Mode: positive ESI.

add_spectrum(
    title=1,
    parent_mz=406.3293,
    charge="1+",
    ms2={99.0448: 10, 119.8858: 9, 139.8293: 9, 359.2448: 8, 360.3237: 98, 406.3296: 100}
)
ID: Ion formula probably C23H45NNaO3+. tR 0.2 min. Collision energy 25.

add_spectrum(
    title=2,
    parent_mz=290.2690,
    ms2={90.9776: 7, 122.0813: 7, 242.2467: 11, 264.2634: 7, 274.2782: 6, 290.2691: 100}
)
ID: Ion formula probably C16H36NO3+. tR 0.2 min. Collision energy 25.

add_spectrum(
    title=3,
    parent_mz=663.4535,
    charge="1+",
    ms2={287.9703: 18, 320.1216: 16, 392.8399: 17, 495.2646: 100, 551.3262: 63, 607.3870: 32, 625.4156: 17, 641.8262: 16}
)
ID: Ion formula C42H64O4P+; adduct and structure open. This scan alone may not settle the call. tR 0.2 min. Collision energy 25.

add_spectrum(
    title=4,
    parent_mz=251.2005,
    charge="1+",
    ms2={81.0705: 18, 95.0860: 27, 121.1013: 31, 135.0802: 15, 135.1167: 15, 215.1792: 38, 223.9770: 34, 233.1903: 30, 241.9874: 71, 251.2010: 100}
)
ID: Ion formula C16H27O2+; adduct and structure open. tR 0.2 min. Collision energy 25.
Fragment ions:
m/z 81.0705 C6H9+
m/z 95.0860 C7H11+
m/z 121.1013 C9H13+
m/z 135.0802 C9H11O+
m/z 135.1167 C10H15+
m/z 233.1903 C16H25O+ (H2O lost)
m/z 251.2010 C16H27O2+ precursor

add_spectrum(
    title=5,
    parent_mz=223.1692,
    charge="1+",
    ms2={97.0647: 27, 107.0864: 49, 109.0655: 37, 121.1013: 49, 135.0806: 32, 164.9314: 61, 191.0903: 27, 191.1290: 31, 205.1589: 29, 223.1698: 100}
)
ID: Ion formula C14H23O2+; adduct and structure open. tR 0.1 min. Collision energy 25.
Chance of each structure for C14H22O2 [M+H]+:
2-ethenyl-2,7,8-trimethyl-1-oxaspiro[4.5]decan-6-one, C=CC1(C)CCC2(CCC(C)C(C)C2=O)O1: 0.09
CC(C)C1CCC(C)C2(O)CCC(=O)C=C12: 0.05
C=CC1(C)CC=C(C2(O)CCC(C)C2C)O1: 0.05
CC(C)C(CO)C1CC2(C)C=CC1CC2=O: 0.03
something else: 0.78
Fragment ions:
m/z 97.0647 C6H9O+
m/z 107.0864 C8H11+
m/z 109.0655 C7H9O+
m/z 121.1013 C9H13+
m/z 135.0806 C9H11O+ (C5H12O lost)
m/z 205.1589 C14H21O+ (H2O lost)
m/z 223.1698 C14H23O2+ precursor

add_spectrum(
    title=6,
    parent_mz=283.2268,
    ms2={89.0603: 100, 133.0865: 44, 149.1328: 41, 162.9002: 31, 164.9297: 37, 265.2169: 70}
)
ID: Ion formula probably C17H31O3+. The spectrum may be mixed. tR 0.1 min. Collision energy 25.
Fragment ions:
m/z 149.1328 C11H17+
m/z 265.2169 C17H29O2+ (H2O lost)

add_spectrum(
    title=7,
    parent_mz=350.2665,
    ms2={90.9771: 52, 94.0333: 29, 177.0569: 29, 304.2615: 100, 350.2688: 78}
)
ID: Ion formula probably C19H37NNaO3+. tR 0.2 min. Collision energy 25.

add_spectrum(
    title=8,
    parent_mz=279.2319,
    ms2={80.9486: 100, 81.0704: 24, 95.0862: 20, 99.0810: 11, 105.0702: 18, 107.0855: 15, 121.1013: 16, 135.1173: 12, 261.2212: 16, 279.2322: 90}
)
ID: Ion formula C18H31O2+; adduct and structure open. This scan alone may not settle the call. The spectrum may be mixed. tR 0.2 min. Collision energy 25.
Fragment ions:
m/z 81.0704 C6H9+
m/z 95.0862 C7H11+
m/z 99.0810 C6H11O+
m/z 105.0702 C8H9+
m/z 107.0855 C8H11+
m/z 121.1013 C9H13+
m/z 135.1173 C10H15+
m/z 279.2322 C18H31O2+ precursor

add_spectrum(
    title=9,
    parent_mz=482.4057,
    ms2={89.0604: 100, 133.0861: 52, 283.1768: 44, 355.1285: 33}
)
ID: Ion C25H56NO7+, likely [M+NH4]+ of C25H52O7; structure open. Likely class: Organooxygen compounds. This scan alone may not settle the call. tR 0.1 min. Collision energy 25.
Chance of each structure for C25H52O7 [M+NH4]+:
CCCCCCCCCCCCCOCCOCCOCCOCCOCCOCCO: 0.30
CCCCCCCCCCCC(C)OCCOCCOCCOCCOCCOCCO (in silico): 0.04
CC(C)CCCCCCCCCCOCCOCCOCCOCCOCCOCCO: 0.03
something else: 0.63
Fragment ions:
m/z 283.1768 C12H27O7+

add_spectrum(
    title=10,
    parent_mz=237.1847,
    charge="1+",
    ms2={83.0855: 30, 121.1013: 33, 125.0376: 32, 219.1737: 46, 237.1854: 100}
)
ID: Ion formula probably C15H25O2+. The spectrum may be mixed. tR 0.2 min. Collision energy 25.

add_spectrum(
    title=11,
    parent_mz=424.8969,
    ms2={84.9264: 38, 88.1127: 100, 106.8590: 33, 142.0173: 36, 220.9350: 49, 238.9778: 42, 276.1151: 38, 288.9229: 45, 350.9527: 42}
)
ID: Likely inorganic or metal-containing ion. The spectrum may be mixed. tR 0.1 min. Collision energy 25.

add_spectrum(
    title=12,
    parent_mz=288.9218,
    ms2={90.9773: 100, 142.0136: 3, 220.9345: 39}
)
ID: Likely inorganic or metal-containing ion. This scan alone may not settle the call. tR 0.2 min. Collision energy 25.

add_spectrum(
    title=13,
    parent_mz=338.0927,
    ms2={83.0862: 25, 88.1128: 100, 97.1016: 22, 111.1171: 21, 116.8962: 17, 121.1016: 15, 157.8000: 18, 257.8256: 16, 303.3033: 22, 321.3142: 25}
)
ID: By mass alone: 121.1016 C9H13+, 111.1171 C8H15+, 97.1016 C7H13+, 88.1128 C5H14N+, 83.0862 C6H11+. The spectrum may be mixed. tR 0.2 min. Collision energy 25.

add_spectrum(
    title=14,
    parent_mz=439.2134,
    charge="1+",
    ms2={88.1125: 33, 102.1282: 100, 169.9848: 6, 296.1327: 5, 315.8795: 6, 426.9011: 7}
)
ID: By mass alone: 102.1282 C6H16N+, 88.1125 C5H14N+. Tentative formulas, best first: C27H27N4O2+ (score 0.21, explains 71%). tR 0.2 min. Collision energy 25.

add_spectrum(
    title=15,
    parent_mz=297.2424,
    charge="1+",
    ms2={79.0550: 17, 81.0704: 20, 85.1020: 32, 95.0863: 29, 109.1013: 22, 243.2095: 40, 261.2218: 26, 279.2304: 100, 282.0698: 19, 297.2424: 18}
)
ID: Ion formula C18H33O3+; adduct and structure open. tR 0.2 min. Collision energy 25.

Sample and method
Sample origin: Homo sapiens
MS platform: Thermo Q Exactive Orbitrap
Strain: RCC4
Genotype: STBD1 knockdown (shSTBD1)
Method: positive ion mode
Material: renal cancer cells
Extract: methanol-chloroform lipid extraction
Medium: DMEM with 10% fetal bovine serum
Data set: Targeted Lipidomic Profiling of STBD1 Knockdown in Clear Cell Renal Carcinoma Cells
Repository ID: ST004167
